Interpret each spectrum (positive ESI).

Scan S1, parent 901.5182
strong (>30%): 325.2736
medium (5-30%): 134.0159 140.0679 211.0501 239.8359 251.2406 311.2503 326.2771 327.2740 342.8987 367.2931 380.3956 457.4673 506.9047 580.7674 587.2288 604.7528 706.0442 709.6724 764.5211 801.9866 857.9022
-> Ion formula probably C45H83KO13P+. This ion alone may not settle the call. RT = 7.9 min.
Annotated peaks: 325.2736 C20H37O3+

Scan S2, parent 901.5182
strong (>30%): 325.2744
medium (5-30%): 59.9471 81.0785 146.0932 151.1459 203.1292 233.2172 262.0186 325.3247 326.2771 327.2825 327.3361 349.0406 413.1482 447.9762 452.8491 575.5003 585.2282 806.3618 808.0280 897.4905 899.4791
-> Ion formula probably C45H83KO13P+. This ion alone may not settle the call. RT = 8.6 min.
Annotated peaks: 325.2744 C20H37O3+ | 575.5003 C37H67O4+

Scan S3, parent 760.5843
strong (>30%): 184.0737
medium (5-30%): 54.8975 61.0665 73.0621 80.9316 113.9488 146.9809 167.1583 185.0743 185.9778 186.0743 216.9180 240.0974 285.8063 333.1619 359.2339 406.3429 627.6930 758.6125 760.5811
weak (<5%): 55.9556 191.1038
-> Likely the lipid PC 34:1 (C42H82NO8P, [M+H]+). RT = 9.1 min.
Annotated peaks: 185.9778 C2H5NO7P+ | 186.0743 C8H12NO4+ | 240.0974 C8H19NO5P+ | 760.5811 C42H83NO8P+ precursor

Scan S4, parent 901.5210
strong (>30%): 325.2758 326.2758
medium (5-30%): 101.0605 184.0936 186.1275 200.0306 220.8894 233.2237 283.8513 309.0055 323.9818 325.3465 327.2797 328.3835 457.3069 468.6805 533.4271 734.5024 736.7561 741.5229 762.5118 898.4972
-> Ion formula probably C45H83KO13P+. This ion alone may not settle the call. RT = 9.5 min

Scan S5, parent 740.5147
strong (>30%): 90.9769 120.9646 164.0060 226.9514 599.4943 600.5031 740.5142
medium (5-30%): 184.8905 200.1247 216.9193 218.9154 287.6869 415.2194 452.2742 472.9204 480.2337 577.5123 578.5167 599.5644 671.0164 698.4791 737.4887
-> Ion formula probably C39H76NNaO8P+. This scan alone may not settle the call. Some main peaks are unassigned, so the spectrum may be mixed. RT = 13.1 min

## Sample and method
Instrument: maXis
Run type: blank
Data set: CF Strains Todd Hewitt Agar
